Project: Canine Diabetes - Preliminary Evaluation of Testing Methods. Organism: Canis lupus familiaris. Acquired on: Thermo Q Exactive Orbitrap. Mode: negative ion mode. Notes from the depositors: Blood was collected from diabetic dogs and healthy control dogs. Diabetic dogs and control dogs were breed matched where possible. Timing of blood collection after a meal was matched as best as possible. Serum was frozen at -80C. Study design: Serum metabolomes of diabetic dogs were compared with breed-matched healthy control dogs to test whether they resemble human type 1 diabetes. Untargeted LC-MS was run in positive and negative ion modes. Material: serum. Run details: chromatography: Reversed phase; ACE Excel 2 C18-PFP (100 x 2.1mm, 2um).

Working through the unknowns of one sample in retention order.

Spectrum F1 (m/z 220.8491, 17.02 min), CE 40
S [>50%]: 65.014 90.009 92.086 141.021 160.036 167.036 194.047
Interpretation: Likely inorganic or metal-containing ion. A better scan would help confirm this. Confidence 0.78.

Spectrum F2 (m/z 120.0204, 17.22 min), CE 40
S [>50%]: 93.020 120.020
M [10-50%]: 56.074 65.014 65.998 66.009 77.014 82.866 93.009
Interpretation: The ion is C5H2N3O-. A better scan would help confirm this. The spectrum may be mixed.

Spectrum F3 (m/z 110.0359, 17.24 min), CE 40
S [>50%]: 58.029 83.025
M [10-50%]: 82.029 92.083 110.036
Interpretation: C4H4N3O-; most likely C4H5N3O as [M-H]-. No structure assigned.

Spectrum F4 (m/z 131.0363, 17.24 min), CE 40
S [>50%]: 131.036 [C6H3N4- precursor]
M [10-50%]: 65.014 [C3HN2- (loss of C3H2N2)] 89.015 92.085
Interpretation: The ion is C6H3N4-. A better scan would help confirm this. Confidence 0.98.

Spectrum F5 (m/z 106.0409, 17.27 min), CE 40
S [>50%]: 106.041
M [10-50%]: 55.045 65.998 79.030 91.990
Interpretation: The ion is C5H4N3-. A better scan would help confirm this.

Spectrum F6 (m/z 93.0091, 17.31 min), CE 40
S [>50%]: 65.014 [C3HN2- (loss of CO)]
M [10-50%]: 65.998 [C3NO- (loss of HCN)] 66.009 93.009 [C4HN2O- precursor]
W [<10%]: 64.006 66.017 81.093
Interpretation: C4HN2O-; most likely C4H2N2O as [M-H]-. No structure assigned. A better scan would help confirm this. Confidence 0.90. The spectrum may be mixed.
Structure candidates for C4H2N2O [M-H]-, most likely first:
2-(hydroxymethylidene)propanedinitrile, N#CC(C#N)=CO (0.36)
not listed (0.64)

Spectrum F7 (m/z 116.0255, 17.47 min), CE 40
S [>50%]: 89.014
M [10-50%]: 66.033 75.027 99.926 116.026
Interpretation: C6H2N3-; most likely C6H3N3 as [M-H]-. No structure assigned. Confidence 0.78.
